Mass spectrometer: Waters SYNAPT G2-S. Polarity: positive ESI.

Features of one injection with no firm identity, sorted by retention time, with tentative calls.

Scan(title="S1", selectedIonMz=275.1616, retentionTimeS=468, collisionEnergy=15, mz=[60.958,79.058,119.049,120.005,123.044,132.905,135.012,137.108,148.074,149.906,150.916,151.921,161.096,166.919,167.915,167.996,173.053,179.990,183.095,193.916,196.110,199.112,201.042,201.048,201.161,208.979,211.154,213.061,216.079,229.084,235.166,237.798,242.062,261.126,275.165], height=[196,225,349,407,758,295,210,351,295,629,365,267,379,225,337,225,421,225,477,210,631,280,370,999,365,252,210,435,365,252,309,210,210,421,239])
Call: Formula: undetermined. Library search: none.

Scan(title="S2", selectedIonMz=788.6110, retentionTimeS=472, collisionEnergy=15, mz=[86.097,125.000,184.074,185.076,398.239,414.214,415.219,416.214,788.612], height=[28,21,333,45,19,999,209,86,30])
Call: Ion formula probably C44H87NO8P+. A better scan would help confirm this.

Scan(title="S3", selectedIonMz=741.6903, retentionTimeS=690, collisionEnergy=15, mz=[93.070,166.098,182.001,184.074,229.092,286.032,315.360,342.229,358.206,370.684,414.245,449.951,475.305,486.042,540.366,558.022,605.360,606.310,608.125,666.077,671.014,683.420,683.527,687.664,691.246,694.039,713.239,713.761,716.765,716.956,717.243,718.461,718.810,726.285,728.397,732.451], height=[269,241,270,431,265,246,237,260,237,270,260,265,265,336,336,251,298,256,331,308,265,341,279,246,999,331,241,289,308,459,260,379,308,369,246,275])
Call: Formula: undetermined. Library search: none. The spectrum may be mixed.
